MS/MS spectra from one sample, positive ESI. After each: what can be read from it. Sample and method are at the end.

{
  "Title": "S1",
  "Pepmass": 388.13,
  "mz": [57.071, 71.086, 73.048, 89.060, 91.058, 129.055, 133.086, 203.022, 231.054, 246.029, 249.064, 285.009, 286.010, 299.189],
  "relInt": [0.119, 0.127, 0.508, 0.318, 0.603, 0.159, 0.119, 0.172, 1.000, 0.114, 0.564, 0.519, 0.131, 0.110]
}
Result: Fragments with one fitting formula: 133.086 C6H13O3+, 129.055 C6H9O3+, 89.060 C4H9O2+, 71.086 C5H11+, 57.071 C4H9+. Often a marker: 89.060 (polyethylene glycol unit); isomers are possible. No confident formula. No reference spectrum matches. Eluted at 1368 s.

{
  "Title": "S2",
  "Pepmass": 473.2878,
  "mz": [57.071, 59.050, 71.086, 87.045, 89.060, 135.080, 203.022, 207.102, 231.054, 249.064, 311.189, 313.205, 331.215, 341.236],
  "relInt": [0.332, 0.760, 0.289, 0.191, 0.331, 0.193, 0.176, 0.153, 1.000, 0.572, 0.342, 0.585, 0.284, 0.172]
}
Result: Fragments with one fitting formula: 89.060 C4H9O2+, 87.045 C4H7O2+, 71.086 C5H11+, 59.050 C3H7O+, 57.071 C4H9+. Often a marker: 89.060 (polyethylene glycol unit); isomers are possible. No confident formula. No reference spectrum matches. Eluted at 1369 s.

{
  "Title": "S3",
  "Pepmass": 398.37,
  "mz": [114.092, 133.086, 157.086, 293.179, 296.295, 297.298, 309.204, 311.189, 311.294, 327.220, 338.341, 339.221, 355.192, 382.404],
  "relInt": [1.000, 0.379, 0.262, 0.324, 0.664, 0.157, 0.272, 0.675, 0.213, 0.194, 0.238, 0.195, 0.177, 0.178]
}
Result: Fragments with one fitting formula: 133.086 C6H13O3+, 114.092 C6H12NO+. Often a marker: 133.086 (polyethylene glycol unit); isomers are possible. No confident formula. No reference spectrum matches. Eluted at 1373 s.

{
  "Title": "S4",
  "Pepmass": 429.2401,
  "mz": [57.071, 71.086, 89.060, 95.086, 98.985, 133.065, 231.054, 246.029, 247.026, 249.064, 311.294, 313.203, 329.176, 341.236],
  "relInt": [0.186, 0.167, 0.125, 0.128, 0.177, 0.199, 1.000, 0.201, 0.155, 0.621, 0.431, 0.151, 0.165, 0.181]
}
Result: Fragments with one fitting formula: 95.086 C7H11+, 89.060 C4H9O2+, 71.086 C5H11+, 57.071 C4H9+. No confident formula. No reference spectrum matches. Eluted at 1369 s.

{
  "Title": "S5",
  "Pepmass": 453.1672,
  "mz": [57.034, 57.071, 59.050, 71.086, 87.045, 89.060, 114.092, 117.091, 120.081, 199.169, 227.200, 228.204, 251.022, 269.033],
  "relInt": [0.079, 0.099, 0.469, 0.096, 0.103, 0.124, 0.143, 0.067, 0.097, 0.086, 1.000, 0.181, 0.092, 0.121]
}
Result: Fragments with one fitting formula: 120.081 C8H10N+, 117.091 C6H13O2+, 114.092 C6H12NO+, 89.060 C4H9O2+, 87.045 C4H7O2+, 71.086 C5H11+, 59.050 C3H7O+, 57.071 C4H9+, 57.034 C3H5O+. No confident formula. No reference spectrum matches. Eluted at 1370 s.

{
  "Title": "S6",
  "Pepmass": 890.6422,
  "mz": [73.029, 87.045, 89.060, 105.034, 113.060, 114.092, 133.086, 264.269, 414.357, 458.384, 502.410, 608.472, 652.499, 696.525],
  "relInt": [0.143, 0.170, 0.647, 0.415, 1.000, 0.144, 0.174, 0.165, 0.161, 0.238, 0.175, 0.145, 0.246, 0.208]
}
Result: Fragments with one fitting formula: 114.092 C6H12NO+, 113.060 C6H9O2+, 89.060 C4H9O2+, 87.045 C4H7O2+, 73.029 C3H5O2+. Often a marker: 89.060 (polyethylene glycol unit); isomers are possible. No confident formula. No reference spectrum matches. Eluted at 1373 s.

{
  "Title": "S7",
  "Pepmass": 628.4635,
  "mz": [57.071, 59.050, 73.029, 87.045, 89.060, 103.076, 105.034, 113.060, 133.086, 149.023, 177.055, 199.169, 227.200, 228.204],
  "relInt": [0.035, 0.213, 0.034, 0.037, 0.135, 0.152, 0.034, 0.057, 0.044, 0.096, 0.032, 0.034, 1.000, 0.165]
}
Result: Fragments with one fitting formula: 113.060 C6H9O2+, 103.076 C5H11O2+, 89.060 C4H9O2+, 59.050 C3H7O+. No confident formula. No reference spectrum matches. Eluted at 1367 s.

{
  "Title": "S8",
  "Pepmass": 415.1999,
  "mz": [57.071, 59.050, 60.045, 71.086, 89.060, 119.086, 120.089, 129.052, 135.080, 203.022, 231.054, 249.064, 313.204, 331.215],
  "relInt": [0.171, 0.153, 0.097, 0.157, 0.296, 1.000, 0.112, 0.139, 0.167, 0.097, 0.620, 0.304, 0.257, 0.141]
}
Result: Fragments with one fitting formula: 119.086 C9H11+, 89.060 C4H9O2+, 71.086 C5H11+, 60.045 C2H6NO+, 59.050 C3H7O+, 57.071 C4H9+. Often a marker: 89.060 (polyethylene glycol unit); isomers are possible. No confident formula. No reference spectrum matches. Eluted at 1366 s.

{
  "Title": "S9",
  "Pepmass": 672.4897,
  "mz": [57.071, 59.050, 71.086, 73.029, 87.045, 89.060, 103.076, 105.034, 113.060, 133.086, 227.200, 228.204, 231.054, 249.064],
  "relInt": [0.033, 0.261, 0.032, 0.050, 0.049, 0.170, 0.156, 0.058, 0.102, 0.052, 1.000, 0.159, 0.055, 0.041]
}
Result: Fragments with one fitting formula: 133.086 C6H13O3+, 113.060 C6H9O2+, 103.076 C5H11O2+, 89.060 C4H9O2+, 59.050 C3H7O+. Often a marker: 89.060 (polyethylene glycol unit); isomers are possible. No confident formula. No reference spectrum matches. Eluted at 1370 s.

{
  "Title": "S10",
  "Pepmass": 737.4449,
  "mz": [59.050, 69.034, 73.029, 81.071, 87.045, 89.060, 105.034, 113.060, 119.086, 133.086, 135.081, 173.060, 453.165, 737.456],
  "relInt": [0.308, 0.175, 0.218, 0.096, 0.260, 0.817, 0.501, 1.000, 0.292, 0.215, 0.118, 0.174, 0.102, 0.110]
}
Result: Fragments with one fitting formula: 135.081 C9H11O+, 133.086 C6H13O3+, 119.086 C9H11+, 113.060 C6H9O2+, 89.060 C4H9O2+, 87.045 C4H7O2+, 81.071 C6H9+, 73.029 C3H5O2+, 69.034 C4H5O+. Often a marker: 133.086 (polyethylene glycol unit), 89.060 (polyethylene glycol unit); isomers are possible. No confident formula. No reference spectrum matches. Eluted at 1373 s.

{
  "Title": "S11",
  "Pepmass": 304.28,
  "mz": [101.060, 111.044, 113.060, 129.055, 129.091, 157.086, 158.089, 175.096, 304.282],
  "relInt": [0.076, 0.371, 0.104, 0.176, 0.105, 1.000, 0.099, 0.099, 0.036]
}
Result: Fragments with one fitting formula: 101.060 C5H9O2+. No confident formula. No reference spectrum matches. Eluted at 1366 s.

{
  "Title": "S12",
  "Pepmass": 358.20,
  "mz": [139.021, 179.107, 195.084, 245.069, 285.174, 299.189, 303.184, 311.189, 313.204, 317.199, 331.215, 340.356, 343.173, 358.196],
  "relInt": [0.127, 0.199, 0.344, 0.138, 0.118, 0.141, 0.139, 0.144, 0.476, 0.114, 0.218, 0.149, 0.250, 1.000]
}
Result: No confident formula. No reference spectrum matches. Eluted at 1373 s.

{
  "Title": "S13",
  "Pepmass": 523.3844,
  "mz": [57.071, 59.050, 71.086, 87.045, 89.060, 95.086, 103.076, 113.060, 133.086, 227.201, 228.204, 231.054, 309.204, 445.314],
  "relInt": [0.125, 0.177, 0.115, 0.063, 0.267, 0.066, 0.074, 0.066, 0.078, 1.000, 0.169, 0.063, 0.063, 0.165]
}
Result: Fragments with one fitting formula: 133.086 C6H13O3+, 113.060 C6H9O2+, 103.076 C5H11O2+, 95.086 C7H11+, 89.060 C4H9O2+, 87.045 C4H7O2+, 71.086 C5H11+, 59.050 C3H7O+. Often a marker: 89.060 (polyethylene glycol unit); isomers are possible. No confident formula. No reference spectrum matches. Eluted at 1372 s.

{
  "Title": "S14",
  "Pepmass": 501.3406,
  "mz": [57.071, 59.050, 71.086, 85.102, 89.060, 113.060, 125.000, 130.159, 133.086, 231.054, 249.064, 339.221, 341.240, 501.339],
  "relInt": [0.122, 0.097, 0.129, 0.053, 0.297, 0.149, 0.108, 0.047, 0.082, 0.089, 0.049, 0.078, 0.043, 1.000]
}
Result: Fragments with one fitting formula: 133.086 C6H13O3+, 130.159 C8H20N+, 113.060 C6H9O2+, 89.060 C4H9O2+, 85.102 C6H13+, 71.086 C5H11+, 59.050 C3H7O+, 57.071 C4H9+. Often a marker: 133.086 (polyethylene glycol unit), 89.060 (polyethylene glycol unit); isomers are possible. No confident formula. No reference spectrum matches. Eluted at 1367 s.

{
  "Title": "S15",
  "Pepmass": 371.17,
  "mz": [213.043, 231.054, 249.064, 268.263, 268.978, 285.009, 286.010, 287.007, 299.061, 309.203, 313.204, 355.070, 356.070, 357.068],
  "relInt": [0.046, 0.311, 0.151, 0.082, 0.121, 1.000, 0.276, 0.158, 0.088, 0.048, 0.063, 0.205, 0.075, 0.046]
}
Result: Likely siloxane background ion. Estimated probability 0.95. Eluted at 1369 s.

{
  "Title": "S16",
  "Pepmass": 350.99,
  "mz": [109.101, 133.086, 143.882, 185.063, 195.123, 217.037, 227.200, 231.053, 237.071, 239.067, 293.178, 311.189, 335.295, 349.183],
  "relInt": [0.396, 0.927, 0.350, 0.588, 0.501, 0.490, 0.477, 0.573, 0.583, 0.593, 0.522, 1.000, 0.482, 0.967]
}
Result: Fragments with one fitting formula: 109.101 C8H13+. No confident formula. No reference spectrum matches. Eluted at 1369 s.

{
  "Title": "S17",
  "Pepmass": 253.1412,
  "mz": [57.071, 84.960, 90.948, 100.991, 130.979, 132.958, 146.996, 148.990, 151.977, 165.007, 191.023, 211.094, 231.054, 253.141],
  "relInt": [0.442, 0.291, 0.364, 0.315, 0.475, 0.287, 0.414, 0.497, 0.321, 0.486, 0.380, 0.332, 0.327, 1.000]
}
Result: No confident formula. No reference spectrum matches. Eluted at 1366 s.

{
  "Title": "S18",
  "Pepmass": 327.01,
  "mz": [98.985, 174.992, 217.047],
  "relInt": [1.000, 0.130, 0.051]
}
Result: No confident formula. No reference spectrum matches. Eluted at 1367 s.

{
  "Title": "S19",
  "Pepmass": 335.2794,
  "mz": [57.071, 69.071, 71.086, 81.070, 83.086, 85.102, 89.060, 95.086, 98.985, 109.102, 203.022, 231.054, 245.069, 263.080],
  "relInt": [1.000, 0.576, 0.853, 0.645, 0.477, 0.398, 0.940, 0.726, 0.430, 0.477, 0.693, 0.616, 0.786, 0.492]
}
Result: Fragments with one fitting formula: 109.102 C8H13+, 95.086 C7H11+, 89.060 C4H9O2+, 85.102 C6H13+, 83.086 C6H11+, 81.070 C6H9+, 71.086 C5H11+, 69.071 C5H9+, 57.071 C4H9+. Often a marker: 89.060 (polyethylene glycol unit); isomers are possible. No confident formula. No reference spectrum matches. Eluted at 1371 s.

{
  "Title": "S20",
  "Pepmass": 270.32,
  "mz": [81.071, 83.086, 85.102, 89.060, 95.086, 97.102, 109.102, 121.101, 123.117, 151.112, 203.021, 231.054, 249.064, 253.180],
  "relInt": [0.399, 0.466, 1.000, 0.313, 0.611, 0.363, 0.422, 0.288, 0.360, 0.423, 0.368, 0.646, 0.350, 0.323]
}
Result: No confident formula. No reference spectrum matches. Eluted at 1366 s.

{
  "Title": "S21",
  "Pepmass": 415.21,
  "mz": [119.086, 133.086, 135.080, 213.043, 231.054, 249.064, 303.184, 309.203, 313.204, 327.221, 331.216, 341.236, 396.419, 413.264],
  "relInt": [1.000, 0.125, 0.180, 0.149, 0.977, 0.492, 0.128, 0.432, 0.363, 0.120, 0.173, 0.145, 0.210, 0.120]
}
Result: Fragments with one fitting formula: 133.086 C6H13O3+, 119.086 C9H11+. No confident formula. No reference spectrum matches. Eluted at 1369 s.

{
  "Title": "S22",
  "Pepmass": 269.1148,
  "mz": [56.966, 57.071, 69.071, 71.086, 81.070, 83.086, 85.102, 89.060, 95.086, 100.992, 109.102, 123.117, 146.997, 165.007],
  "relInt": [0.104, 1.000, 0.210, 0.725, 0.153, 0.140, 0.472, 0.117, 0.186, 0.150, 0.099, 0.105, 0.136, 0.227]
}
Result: Fragments with one fitting formula: 123.117 C9H15+, 109.102 C8H13+, 95.086 C7H11+, 89.060 C4H9O2+, 85.102 C6H13+, 83.086 C6H11+, 81.070 C6H9+, 71.086 C5H11+, 69.071 C5H9+. No confident formula. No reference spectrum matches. Eluted at 1367 s.

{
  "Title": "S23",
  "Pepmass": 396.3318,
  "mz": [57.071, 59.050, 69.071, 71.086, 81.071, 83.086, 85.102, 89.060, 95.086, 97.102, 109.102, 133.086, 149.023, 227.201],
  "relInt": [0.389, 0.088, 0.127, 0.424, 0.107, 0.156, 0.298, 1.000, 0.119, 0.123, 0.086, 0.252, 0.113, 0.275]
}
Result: Fragments with one fitting formula: 133.086 C6H13O3+, 109.102 C8H13+, 97.102 C7H13+, 95.086 C7H11+, 89.060 C4H9O2+, 85.102 C6H13+, 83.086 C6H11+, 81.071 C6H9+, 71.086 C5H11+, 69.071 C5H9+, 59.050 C3H7O+. Often a marker: 133.086 (polyethylene glycol unit), 89.060 (polyethylene glycol unit); isomers are possible. No confident formula. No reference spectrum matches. Eluted at 1372 s.

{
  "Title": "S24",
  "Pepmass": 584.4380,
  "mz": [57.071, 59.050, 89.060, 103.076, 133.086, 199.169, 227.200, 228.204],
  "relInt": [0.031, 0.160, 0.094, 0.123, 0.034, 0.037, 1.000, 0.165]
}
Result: Fragments with one fitting formula: 103.076 C5H11O2+, 89.060 C4H9O2+, 59.050 C3H7O+. No confident formula. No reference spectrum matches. Eluted at 1365 s.

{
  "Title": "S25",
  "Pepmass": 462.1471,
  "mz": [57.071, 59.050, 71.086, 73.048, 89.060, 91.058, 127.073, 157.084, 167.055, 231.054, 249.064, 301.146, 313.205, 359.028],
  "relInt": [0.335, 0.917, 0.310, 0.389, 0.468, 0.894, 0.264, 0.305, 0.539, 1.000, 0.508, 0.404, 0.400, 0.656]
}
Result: Fragments with one fitting formula: 89.060 C4H9O2+, 71.086 C5H11+, 59.050 C3H7O+. Often a marker: 89.060 (polyethylene glycol unit); isomers are possible. No confident formula. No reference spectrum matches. Eluted at 1370 s.

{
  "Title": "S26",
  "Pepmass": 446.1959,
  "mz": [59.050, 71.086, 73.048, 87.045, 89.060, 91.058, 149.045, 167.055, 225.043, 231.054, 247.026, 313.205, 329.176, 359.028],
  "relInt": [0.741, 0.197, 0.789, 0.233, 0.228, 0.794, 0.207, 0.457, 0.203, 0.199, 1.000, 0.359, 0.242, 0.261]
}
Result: Fragments with one fitting formula: 89.060 C4H9O2+, 87.045 C4H7O2+, 71.086 C5H11+, 59.050 C3H7O+. Often a marker: 89.060 (polyethylene glycol unit); isomers are possible. No confident formula. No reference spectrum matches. Eluted at 1369 s.

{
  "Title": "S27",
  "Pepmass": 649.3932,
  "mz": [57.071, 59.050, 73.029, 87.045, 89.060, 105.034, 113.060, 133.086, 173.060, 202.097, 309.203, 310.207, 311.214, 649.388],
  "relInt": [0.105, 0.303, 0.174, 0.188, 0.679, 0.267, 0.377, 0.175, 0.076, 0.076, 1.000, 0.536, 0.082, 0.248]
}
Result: Fragments with one fitting formula: 133.086 C6H13O3+, 113.060 C6H9O2+, 89.060 C4H9O2+, 87.045 C4H7O2+, 73.029 C3H5O2+, 59.050 C3H7O+, 57.071 C4H9+. Often a marker: 133.086 (polyethylene glycol unit), 89.060 (polyethylene glycol unit); isomers are possible. No confident formula. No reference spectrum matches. Eluted at 1365 s.

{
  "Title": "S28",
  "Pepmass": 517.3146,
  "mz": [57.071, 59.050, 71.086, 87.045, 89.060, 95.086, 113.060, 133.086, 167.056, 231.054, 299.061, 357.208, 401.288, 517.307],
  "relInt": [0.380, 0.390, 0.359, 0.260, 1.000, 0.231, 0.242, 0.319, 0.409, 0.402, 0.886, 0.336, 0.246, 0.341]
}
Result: Fragments with one fitting formula: 133.086 C6H13O3+, 113.060 C6H9O2+, 95.086 C7H11+, 89.060 C4H9O2+, 87.045 C4H7O2+, 71.086 C5H11+, 59.050 C3H7O+. Often a marker: 133.086 (polyethylene glycol unit), 89.060 (polyethylene glycol unit); isomers are possible. No confident formula. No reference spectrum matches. Eluted at 1365 s.

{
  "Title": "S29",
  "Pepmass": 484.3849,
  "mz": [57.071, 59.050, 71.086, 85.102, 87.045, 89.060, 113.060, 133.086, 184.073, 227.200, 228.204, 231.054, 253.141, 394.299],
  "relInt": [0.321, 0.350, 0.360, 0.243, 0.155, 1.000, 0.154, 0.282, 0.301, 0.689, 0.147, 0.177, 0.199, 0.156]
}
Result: Fragments with one fitting formula: 133.086 C6H13O3+, 113.060 C6H9O2+, 89.060 C4H9O2+, 87.045 C4H7O2+, 85.102 C6H13+, 71.086 C5H11+, 59.050 C3H7O+. Often a marker: 133.086 (polyethylene glycol unit), 89.060 (polyethylene glycol unit); isomers are possible. No confident formula. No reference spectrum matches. Eluted at 1370 s.

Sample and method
Sample origin: Theonella swinhoei
Acquired on: Q Exactive
Preparation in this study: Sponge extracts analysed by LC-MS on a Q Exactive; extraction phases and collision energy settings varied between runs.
Title: Theonella swinhoei (white chemotype)
